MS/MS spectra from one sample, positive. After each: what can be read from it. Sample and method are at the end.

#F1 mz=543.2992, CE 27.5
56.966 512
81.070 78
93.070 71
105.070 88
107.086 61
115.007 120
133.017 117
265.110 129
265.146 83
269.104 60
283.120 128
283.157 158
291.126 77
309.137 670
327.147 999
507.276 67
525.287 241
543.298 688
Fragments with one fitting formula: 107.086 C8H11+, 105.070 C8H9+, 93.070 C7H9+, 81.070 C6H9+. No confident formula. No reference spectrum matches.

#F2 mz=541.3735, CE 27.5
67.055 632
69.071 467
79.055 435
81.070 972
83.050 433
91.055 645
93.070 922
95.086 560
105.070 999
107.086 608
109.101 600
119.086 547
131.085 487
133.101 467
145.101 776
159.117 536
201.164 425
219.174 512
Candidate ion formulas, none certain: C30H53O8+ (score 0.77, explains 90%). If right, neutral C30H52O8, [M+H]+. Assuming C30H53O8+: fragment formulas: 219.174 C15H23O+, 201.164 C15H21+, 159.117 C12H15+, 145.101 C11H13+, 133.101 C10H13+, 131.085 C10H11+, 119.086 C9H11+, 109.101 C8H13+, 107.086 C8H11+, 105.070 C8H9+, 95.086 C7H11+, 93.070 C7H9+, 91.055 C7H7+, 83.050 C5H7O+, 81.070 C6H9+, 79.055 C6H7+, 69.071 C5H9+, 67.055 C5H7+. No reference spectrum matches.

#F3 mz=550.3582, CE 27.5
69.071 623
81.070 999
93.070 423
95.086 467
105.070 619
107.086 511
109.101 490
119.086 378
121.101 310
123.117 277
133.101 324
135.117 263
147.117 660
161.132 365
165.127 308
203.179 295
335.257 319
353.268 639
Candidate ion formulas, none certain: C27H52NO10+ (score 0.80, explains 92%). Assuming C27H52NO10+: fragments: 353.268 C21H37O4+, 203.179 C15H23+, 165.127 C11H17O+, 161.132 C12H17+, 147.117 C11H15+, 135.117 C10H15+, 133.101 C10H13+, 123.117 C9H15+, 121.101 C9H13+, 119.086 C9H11+, 109.101 C8H13+, 107.086 C8H11+, 105.070 C8H9+, 95.086 C7H11+, 93.070 C7H9+, 81.070 C6H9+, 69.071 C5H9+. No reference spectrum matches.

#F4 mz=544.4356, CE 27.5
74.097 999 C4H12N+
Ion formula probably C34H58NO4+. (p = 0.79).

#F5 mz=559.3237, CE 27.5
81.070 38
93.070 29
107.086 25
123.042 74 C5H8NaO2+
137.057 163 C6H10NaO2+
177.088 102 C9H14NaO2+
191.104 24
291.156 999 C15H24NaO4+
292.159 21
559.319 38 C30H48NaO8+ (precursor)
Ion formula probably C30H48NaO8+. (p = 0.61).

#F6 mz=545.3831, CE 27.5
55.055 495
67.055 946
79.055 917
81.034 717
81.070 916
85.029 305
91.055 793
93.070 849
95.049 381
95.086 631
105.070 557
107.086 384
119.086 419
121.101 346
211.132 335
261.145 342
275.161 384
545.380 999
Fragments with one fitting formula: 121.101 C9H13+, 119.086 C9H11+, 107.086 C8H11+, 105.070 C8H9+, 95.086 C7H11+, 95.049 C6H7O+, 93.070 C7H9+, 91.055 C7H7+, 85.029 C4H5O2+, 81.070 C6H9+, 81.034 C5H5O+, 79.055 C6H7+. No confident formula. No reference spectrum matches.

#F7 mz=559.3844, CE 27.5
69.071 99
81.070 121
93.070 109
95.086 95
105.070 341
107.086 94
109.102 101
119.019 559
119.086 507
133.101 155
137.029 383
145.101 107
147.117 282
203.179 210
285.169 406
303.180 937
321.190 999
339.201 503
Fragments with one fitting formula: 147.117 C11H15+, 145.101 C11H13+, 133.101 C10H13+, 119.086 C9H11+, 109.102 C8H13+, 107.086 C8H11+, 105.070 C8H9+, 95.086 C7H11+, 93.070 C7H9+, 81.070 C6H9+. No confident formula. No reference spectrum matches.

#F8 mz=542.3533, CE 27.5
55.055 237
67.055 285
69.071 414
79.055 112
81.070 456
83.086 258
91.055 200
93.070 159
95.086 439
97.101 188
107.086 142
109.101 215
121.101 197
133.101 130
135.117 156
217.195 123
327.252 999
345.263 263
Fragments with one fitting formula: 135.117 C10H15+, 133.101 C10H13+, 121.101 C9H13+, 109.101 C8H13+, 107.086 C8H11+, 97.101 C7H13+, 95.086 C7H11+, 93.070 C7H9+, 91.055 C7H7+, 83.086 C6H11+, 81.070 C6H9+, 79.055 C6H7+, 69.071 C5H9+. No confident formula. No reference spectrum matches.

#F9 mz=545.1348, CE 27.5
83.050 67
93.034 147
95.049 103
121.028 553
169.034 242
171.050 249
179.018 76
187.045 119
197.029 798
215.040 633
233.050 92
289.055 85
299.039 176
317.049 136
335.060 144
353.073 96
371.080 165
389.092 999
Fragments with one fitting formula: 95.049 C6H7O+, 93.034 C6H5O+, 83.050 C5H7O+. No confident formula. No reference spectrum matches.

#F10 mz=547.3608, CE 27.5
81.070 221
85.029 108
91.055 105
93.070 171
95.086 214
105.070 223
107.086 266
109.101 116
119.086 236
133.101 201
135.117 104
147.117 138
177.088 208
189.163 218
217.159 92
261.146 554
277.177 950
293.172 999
Fragments with one fitting formula: 147.117 C11H15+, 135.117 C10H15+, 133.101 C10H13+, 119.086 C9H11+, 109.101 C8H13+, 107.086 C8H11+, 105.070 C8H9+, 95.086 C7H11+, 93.070 C7H9+, 91.055 C7H7+, 85.029 C4H5O2+, 81.070 C6H9+. Candidate ion formulas, none certain: C30H52NaO7+ (score 0.31, explains 100%). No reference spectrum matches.

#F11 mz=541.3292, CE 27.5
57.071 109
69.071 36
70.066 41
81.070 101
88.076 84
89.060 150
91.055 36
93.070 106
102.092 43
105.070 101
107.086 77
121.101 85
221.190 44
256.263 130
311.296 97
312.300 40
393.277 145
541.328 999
Fragments with one fitting formula: 121.101 C9H13+, 107.086 C8H11+, 105.070 C8H9+, 102.092 C5H12NO+, 93.070 C7H9+, 91.055 C7H7+, 89.060 C4H9O2+, 88.076 C4H10NO+, 81.070 C6H9+. No confident formula. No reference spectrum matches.

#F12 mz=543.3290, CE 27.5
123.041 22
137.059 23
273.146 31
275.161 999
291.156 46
No confident formula. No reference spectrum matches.

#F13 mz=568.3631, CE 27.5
57.071 39
67.055 37
71.086 56 C5H11+
81.070 52 C6H9+
91.055 30
93.070 49 C7H9+
95.086 26
103.054 29
105.070 78 C8H9+
117.070 28
119.086 27
131.049 117 C9H7O+
131.085 92 C10H11+
145.101 999 C11H13+
159.117 128 C12H15+
161.096 43 C11H13O+
201.164 393 C15H21+
333.169 40
Ion formula probably C34H50NO6+. (p = 0.66).

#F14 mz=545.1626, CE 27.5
81.070 81 C6H9+
85.029 57 C4H5O2+
91.055 71 C7H7+
93.070 47 C7H9+
95.086 52 C7H11+
105.070 39 C8H9+
107.086 50 C8H11+
109.101 40 C8H13+
119.086 34 C9H11+
157.101 181 C12H13+
158.104 49
197.132 44 C15H17+
199.148 36 C15H19+
215.144 36 C15H19O+
277.177 93
291.156 121 C15H24NaO4+
317.084 123 C11H18NaO9+
545.162 999 C25H30NaO12+ (precursor)
Ion formula probably C25H30NaO12+. (p = 0.87).

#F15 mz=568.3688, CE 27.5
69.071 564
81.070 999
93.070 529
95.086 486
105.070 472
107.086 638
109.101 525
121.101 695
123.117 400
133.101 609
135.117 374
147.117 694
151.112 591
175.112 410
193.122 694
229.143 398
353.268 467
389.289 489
Fragments with one fitting formula: 151.112 C10H15O+, 147.117 C11H15+, 135.117 C10H15+, 133.101 C10H13+, 123.117 C9H15+, 121.101 C9H13+, 109.101 C8H13+, 107.086 C8H11+, 105.070 C8H9+, 95.086 C7H11+, 93.070 C7H9+, 81.070 C6H9+, 69.071 C5H9+. No confident formula. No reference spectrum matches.

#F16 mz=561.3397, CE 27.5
81.070 31
91.055 28
93.070 77 C7H9+
95.086 24
105.070 37
107.085 26
119.086 25
123.042 387 C5H8NaO2+
151.073 524 C7H12NaO2+
165.089 83 C8H14NaO2+
177.088 75 C9H14NaO2+
191.105 59 C10H16NaO2+
203.104 30
261.146 748 C14H22NaO3+
275.162 99 C15H24NaO3+
291.156 999 C15H24NaO4+
293.172 785
561.342 279 C30H50NaO8+ (precursor)
Ion formula probably C30H50NaO8+. (p = 0.57).

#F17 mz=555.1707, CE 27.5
95.049 100 C6H7O+
105.034 999 C7H5O+
121.028 79 C7H5O2+
189.018 96
195.029 134 C9H7O5+
207.029 82 C10H7O5+
219.029 136 C11H7O5+
243.029 80 C13H7O5+
255.064 83
267.065 74 C16H11O4+
279.065 84 C17H11O4+
309.075 83
321.075 145
339.086 89
351.085 128
363.085 103
375.085 90
453.119 89 C24H21O9+
[M+H]+ of C25H30O14; a weak lead is O=C(c1ccccc1)c1c(O)c(C2OC(CO)C(O)C(O)C2O)c(O)c(C2OC(CO)C(O)C(O)C2O)c1O or something close to it. Likely class: Organooxygen compounds. (p = 0.52).
Structure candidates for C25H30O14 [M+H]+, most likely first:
- O=C(c1ccccc1)c1c(O)c(C2OC(CO)C(O)C(O)C2O)c(O)c(C2OC(CO)C(O)C(O)C2O)c1O, p=0.35
- none of these, p=0.65

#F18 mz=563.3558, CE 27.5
81.071 21
105.070 22
177.088 249 C9H14NaO2+
191.105 23
221.079 24
261.146 46 C14H22NaO3+
293.172 999 C15H26NaO4+
563.359 112 C30H52NaO8+ (precursor)
Ion formula probably C30H52NaO8+. (p = 0.89).

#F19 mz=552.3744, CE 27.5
69.071 386 C5H9+
81.070 999 C6H9+
93.070 360 C7H9+
95.086 507 C7H11+
105.070 229 C8H9+
107.086 360 C8H11+
109.101 268 C8H13+
121.101 215 C9H13+
123.117 197 C9H15+
135.117 287 C10H15+
147.117 312 C11H15+
149.132 260 C11H17+
195.138 287 C12H19O2+
213.148 199 C12H21O3+
319.263 372 C21H35O2+
337.273 314 C19H35N3O2+•
355.284 268
373.294 227
Ion formula probably C28H50N5O6+. This spectrum alone may not be enough to confirm it. (p = 0.63).
Structure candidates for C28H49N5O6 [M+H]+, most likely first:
- CC(C)CC(N)C(=O)N1CCCC1C(=O)NC(CC(C)C)C(=O)N1CCCC1C(=O)NC(CC(C)C)C(=O)O, p=0.18
- CCC(C)C(N)C(=O)N1CCCC1C(=O)NC(C(=O)N1CCCC1C(=O)NC(C(=O)O)C(C)CC)C(C)CC (in silico), p=0.06
- none of these, p=0.76

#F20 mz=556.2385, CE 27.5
85.029 121 C4H5O2+
129.070 96 C10H9+
137.060 999 C8H9O2+
149.059 56 C9H9O2+
157.065 111 C11H9O+
174.067 76
175.075 122 C11H11O2+
187.075 167 C12H11O2+
189.091 217 C12H13O2+
217.086 151 C13H13O3+
235.096 169
263.106 59 C18H15O2+
279.101 73
291.101 154
311.127 90
323.127 148
329.138 86 C19H21O5+
341.137 174
[M+NH4]+ of C26H34O12; a weak lead is COc1cc(C2OCC(C(O)c3ccc(OC4OC(CO)C(O)C(O)C4O)c(OC)c3)C2CO)ccc1O or something close to it. (p = 0.51).

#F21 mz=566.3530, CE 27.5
69.071 184 C5H9+
81.070 438 C6H9+
83.050 156 C5H7O+
93.070 199 C7H9+
95.086 187 C7H11+
105.070 475 C8H9+
107.086 263 C8H11+
109.065 152 C7H9O+
109.101 406 C8H13+
119.086 185 C9H11+
121.101 250 C9H13+
123.117 220 C9H15+
147.117 999 C11H15+
165.127 579 C11H17O+
193.122 480 C12H17O2+
207.138 274 C13H19O2+
229.143 450 C12H21O4+
243.158 314
Ion formula probably C27H52NO11+. (p = 0.83).

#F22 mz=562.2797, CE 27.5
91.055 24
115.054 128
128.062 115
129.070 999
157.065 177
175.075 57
Candidate ion formulas, none certain: C33H40NO7+ (score 0.80, explains 89%). Assuming C33H40NO7+: fragment formulas: 175.075 C11H11O2+, 157.065 C11H9O+, 129.070 C10H9+, 115.054 C9H7+. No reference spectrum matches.

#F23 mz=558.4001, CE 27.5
55.055 166 C4H7+
57.071 999 C4H9+
67.055 320 C5H7+
71.050 106 C4H7O+
79.055 251 C6H7+
81.070 495 C6H9+
85.065 570 C5H9O+
91.055 440 C7H7+
93.070 794 C7H9+
95.049 311 C6H7O+
95.086 822 C7H11+
105.070 410 C8H9+
107.086 343 C8H11+
109.065 140 C7H9O+
109.101 110 C8H13+
119.086 142 C9H11+
133.101 157 C10H13+
135.080 136 C9H11O+
Ion formula probably C30H56NO8+. (p = 0.58).

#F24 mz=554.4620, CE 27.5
57.071 503 C4H9+
67.055 53 C5H7+
71.086 296 C5H11+
73.065 56 C4H9O+
81.070 88 C6H9+
85.102 206 C6H13+
89.060 999
93.070 195 C7H9+
95.086 60 C7H11+
105.070 62 C8H9+
107.086 53 C8H11+
119.086 56 C9H11+
133.086 290
177.112 150
225.043 66
283.176 53 C12H27O7+
343.321 53
537.435 189
[M+NH4]+ of C29H60O8; a weak lead is CCCCCCCCCCCCCCCOCCOCCOCCOCCOCCOCCOCCO or something close to it. Likely class: Organooxygen compounds. (p = 0.61).
Structure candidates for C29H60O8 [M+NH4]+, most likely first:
- CCCCCCCCCCCCCCCOCCOCCOCCOCCOCCOCCOCCO, p=0.61
- none of these, p=0.39

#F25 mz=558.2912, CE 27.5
67.055 500 C5H7+
79.055 543 C6H7+
81.070 540 C6H9+
91.055 877 C7H7+
93.070 795 C7H9+
95.086 365 C7H11+
105.070 999 C8H9+
107.086 434 C8H11+
119.086 750 C9H11+
121.101 303 C9H13+
131.086 395 C10H11+
133.101 609 C10H13+
145.101 289 C11H13+
147.117 311 C11H15+
159.117 272 C12H15+
161.132 392 C12H17+
239.179 251 C18H23+
275.200 366 C18H27O2+
Ion formula probably C27H44NO11+. (p = 0.59).

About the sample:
Organism listed for the study: Illicium henryi
Mass spectrometer: Q Exactive
Dataset: Reference metabolome of Illicium henryi, several tissues, redundant spectra removed
